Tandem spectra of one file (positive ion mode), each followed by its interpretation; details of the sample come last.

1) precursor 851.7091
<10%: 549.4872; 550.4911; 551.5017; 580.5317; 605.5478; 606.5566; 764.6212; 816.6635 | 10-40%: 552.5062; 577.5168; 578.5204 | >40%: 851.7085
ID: Best ion formula, uncertain: C53H96NaO6+. This spectrum alone may not be enough to confirm it. Estimated probability 0.68. RT 1056 s.

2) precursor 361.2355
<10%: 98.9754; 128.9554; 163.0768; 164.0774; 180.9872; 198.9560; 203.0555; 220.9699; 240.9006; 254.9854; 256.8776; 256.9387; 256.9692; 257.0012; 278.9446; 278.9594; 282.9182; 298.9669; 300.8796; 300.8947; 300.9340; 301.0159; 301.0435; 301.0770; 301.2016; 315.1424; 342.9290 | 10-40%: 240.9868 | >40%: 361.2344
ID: Best ion formula, uncertain: C20H34NaO4+. Another ion of the same compound would help confirm this. RT 1067 s.

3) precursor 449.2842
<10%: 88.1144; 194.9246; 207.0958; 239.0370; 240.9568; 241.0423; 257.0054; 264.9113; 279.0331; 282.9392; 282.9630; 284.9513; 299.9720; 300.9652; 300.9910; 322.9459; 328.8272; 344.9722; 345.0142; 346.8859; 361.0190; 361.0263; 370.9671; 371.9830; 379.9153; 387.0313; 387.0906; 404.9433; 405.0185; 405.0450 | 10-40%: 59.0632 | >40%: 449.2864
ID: Best ion formula, uncertain: C24H42NaO6+. Another ion of the same compound would help confirm this. RT 1068 s.

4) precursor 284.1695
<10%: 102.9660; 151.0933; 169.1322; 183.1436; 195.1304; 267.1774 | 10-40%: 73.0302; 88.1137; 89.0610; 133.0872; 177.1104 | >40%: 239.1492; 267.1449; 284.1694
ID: Precursor loses NH3 to 267.1449, CH3NO to 239.1492. Ranked ion formulas (unconfirmed): C11H26NO7+ (score 0.79, explains 48%). If C11H26NO7+: assigned ions: 267.1449 C11H23O7+, 239.1492 C10H23O6+, 133.0872 C6H13O3+, 89.0610 C4H9O2+. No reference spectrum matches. RT 1069 s.

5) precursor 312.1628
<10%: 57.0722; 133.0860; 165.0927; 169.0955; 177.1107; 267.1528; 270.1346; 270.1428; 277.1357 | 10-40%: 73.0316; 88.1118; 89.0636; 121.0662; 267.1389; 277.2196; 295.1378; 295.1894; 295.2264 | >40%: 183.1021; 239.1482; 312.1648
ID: Precursor loses NH3 to 295.1378. Low-mass fragments fit 121.0662 C8H9O+, 88.1118 C5H14N+. No formula scored well. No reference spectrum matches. RT 1070 s.

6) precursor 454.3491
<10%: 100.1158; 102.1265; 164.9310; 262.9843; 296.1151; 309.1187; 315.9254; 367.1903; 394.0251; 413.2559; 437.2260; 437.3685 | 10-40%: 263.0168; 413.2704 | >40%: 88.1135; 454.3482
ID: Low-mass fragments fit 102.1265 C6H16N+, 88.1135 C5H14N+. No formula scored well. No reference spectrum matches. RT 1072 s.

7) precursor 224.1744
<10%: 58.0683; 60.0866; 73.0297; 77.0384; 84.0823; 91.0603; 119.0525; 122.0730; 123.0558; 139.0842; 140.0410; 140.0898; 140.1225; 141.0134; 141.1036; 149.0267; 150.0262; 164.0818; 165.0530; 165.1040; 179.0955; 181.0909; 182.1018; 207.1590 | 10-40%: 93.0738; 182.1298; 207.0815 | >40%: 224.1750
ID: Low-mass fragments fit 77.0384 C6H5+. No formula scored well. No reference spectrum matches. RT 1078 s.

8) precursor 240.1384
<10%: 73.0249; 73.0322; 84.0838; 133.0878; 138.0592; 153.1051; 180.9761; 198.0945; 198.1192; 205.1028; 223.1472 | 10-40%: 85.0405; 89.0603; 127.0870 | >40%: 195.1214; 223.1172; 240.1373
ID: Low-mass fragments fit 89.0603 C4H9O2+. No formula scored well. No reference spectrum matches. RT 1080 s.

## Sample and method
Sample origin: Homo sapiens
Method: QTOF positive mode
Material: subcutaneous adipose tissue
Treatment: before acute exercise
Dataset: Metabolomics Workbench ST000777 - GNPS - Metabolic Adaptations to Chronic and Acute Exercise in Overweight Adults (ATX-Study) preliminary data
